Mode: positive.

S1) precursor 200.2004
strong (>30%): 200.2007 [C12H26NO+ (precursor)] 117.9593
medium (5-30%): 74.0968 [C4H12N+] 88.0757 [C4H10NO+] 102.0913 [C5H12NO+ (C7H14 lost)] 131.9747 135.9696 149.9855
weak (<5%): 57.0703 [C4H9+] 100.0758 [C5H10NO+]
What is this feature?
Likely formula C12H25NO ([M+H]+, ion C12H26NO+). Class: Fatty Acyls. RT 630 s.
Candidates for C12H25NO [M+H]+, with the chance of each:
  N,N-diethyloctanamide, CCCCCCCC(=O)N(CC)CC 9%
  Dodecanamide, CCCCCCCCCCCC(N)=O 7%
  not listed 84%

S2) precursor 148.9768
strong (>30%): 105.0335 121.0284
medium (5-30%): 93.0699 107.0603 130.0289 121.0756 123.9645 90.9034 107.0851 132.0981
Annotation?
Reads as inorganic or metal-containing ion. This scan alone may not settle the call. RT 630 s.

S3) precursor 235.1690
strong (>30%): 235.1692 [C15H23O2+ (precursor)]
medium (5-30%): 179.1066 [C11H15O2+ (C4H8 lost)] 57.0703 [C4H9+]
weak (<5%): 123.0438 [C7H7O2+] 205.1227 [C13H17O2+ (C2H6 lost)] 209.1265 92.9444 64.0770
What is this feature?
[M+H]+ of C15H22O2; best candidate, uncertain: 3,5-Ditert-butyl-4-hydroxybenzaldehyde, CC(C)(C)c1cc(C=O)cc(C(C)(C)C)c1O. RT 632 s.
Candidates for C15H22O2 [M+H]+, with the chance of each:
  3,5-Ditert-butyl-4-hydroxybenzaldehyde, CC(C)(C)c1cc(C=O)cc(C(C)(C)C)c1O 63%
  3,5-Di-tert-butylsalicylaldehyde, CC(C)(C)c1cc(C=O)c(O)c(C(C)(C)C)c1 6%
  not listed 31%

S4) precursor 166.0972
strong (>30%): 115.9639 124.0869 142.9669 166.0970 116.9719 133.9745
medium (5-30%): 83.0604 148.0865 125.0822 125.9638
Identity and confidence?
Likely formula C8H11N3O ([M+H]+, ion C8H12N3O+). Some main peaks are unassigned, so the spectrum may be mixed. RT 634 s.

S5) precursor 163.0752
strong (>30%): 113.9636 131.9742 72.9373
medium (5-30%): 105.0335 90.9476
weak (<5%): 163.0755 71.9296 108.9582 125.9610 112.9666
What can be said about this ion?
Ion formula C10H11O2+; adduct and structure open. Some main peaks are unassigned, so the spectrum may be mixed. RT 635 s.

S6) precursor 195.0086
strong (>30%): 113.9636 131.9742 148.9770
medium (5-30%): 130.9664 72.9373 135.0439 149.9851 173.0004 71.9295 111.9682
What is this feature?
Reads as inorganic or metal-containing ion. RT 637 s.

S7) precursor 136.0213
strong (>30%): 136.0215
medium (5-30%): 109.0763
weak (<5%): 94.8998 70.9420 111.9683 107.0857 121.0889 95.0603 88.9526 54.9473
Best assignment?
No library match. No formula scored well. RT 637 s.

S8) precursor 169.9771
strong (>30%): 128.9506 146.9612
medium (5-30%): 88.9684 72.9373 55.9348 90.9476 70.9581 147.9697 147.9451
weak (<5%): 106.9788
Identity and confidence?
Reads as inorganic or metal-containing ion. RT 637 s.

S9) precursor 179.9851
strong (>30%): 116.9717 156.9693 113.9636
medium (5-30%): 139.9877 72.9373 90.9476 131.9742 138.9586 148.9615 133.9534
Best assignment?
Reads as iron adduct ion (FeC5H6N3O+). RT 639 s.

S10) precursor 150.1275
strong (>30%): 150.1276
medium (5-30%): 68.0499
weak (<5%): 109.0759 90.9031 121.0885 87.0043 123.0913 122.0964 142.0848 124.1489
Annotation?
Ion formula C10H16N+; adduct and structure open. RT 639 s.

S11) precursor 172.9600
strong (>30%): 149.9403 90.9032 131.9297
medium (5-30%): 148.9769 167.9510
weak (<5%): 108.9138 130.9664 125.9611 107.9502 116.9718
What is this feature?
Reads as inorganic or metal-containing ion. RT 640 s.

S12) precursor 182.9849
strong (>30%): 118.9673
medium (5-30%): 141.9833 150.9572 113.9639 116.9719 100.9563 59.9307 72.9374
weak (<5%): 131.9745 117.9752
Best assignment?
Reads as inorganic or metal-containing ion. RT 640 s.

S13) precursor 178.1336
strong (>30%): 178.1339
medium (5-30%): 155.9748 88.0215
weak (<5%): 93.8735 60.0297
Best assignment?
Best ion formula, uncertain: C10H16N3+. RT 642 s.

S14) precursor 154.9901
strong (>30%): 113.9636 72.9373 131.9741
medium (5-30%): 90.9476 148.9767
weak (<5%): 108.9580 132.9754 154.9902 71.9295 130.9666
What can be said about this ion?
Reads as inorganic or metal-containing ion. RT 642 s.

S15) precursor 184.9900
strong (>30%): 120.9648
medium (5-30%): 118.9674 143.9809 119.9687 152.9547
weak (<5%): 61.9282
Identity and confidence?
Reads as inorganic or metal-containing ion. RT 731 s.

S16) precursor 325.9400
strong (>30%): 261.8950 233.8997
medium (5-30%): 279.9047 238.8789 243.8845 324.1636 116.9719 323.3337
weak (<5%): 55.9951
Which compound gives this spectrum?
Reads as inorganic or metal-containing ion. RT 732 s.

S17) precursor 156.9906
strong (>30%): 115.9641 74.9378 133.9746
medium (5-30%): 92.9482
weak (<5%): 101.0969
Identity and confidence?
Reads as inorganic or metal-containing ion. RT 733 s.

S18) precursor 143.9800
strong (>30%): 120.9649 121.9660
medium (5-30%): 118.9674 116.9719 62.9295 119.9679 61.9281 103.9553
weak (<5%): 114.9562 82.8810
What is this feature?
Reads as inorganic or metal-containing ion. RT 733 s.

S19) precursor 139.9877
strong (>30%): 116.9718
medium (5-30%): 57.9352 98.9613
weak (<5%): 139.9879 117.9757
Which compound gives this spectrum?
Reads as inorganic or metal-containing ion. RT 734 s.

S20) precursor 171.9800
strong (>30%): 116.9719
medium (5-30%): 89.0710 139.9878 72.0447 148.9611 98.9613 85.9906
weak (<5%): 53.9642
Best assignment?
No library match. No formula scored well. RT 735 s.

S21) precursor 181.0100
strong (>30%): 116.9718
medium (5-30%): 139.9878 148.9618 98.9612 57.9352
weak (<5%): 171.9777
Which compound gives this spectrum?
Reads as inorganic or metal-containing ion. RT 744 s.

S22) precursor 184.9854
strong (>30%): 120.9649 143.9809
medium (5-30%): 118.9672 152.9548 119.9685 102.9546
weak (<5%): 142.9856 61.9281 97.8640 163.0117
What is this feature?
Reads as inorganic or metal-containing ion. RT 761 s.

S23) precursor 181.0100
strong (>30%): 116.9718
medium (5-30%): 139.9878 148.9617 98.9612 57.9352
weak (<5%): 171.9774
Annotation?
Reads as inorganic or metal-containing ion. RT 774 s.

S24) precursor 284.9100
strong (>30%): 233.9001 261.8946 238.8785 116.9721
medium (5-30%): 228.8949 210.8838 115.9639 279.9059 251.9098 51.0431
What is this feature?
Reads as inorganic or metal-containing ion. RT 784 s.

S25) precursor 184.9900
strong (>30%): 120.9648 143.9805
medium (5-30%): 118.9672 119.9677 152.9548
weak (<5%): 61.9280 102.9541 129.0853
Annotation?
Reads as inorganic or metal-containing ion. RT 791 s.

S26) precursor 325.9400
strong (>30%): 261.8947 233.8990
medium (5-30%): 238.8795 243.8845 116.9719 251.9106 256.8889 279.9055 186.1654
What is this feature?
Reads as inorganic or metal-containing ion. RT 793 s.

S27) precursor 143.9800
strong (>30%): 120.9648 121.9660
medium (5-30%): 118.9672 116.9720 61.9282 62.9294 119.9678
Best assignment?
Reads as inorganic or metal-containing ion. RT 794 s.

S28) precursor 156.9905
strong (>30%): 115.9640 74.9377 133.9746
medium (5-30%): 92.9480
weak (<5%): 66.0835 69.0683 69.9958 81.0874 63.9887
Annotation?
Reads as inorganic or metal-containing ion. RT 794 s.

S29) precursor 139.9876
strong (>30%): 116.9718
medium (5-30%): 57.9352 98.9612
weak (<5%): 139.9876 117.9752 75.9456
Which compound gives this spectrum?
Reads as inorganic or metal-containing ion. RT 795 s.

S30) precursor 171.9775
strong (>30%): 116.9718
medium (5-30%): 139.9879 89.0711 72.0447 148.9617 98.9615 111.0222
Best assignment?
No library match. No formula scored well. RT 797 s.

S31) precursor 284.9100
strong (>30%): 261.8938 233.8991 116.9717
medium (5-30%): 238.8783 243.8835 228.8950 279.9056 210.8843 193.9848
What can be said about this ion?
Reads as inorganic or metal-containing ion. RT 814 s.

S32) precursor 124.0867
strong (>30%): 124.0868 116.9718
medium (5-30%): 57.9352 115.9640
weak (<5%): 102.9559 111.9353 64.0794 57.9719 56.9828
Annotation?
Reads as inorganic or metal-containing ion. RT 818 s.

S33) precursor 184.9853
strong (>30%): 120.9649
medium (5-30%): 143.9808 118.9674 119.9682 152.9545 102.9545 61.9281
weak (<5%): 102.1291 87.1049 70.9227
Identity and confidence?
Reads as inorganic or metal-containing ion. RT 821 s.

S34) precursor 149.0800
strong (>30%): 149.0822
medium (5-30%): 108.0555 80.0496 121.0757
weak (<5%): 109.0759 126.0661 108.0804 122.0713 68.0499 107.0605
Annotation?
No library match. No formula scored well. RT 823 s.

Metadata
Mass spectrometer: Q Exactive
Run type: blank
Method: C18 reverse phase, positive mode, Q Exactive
Project: ONR Primary - Stool
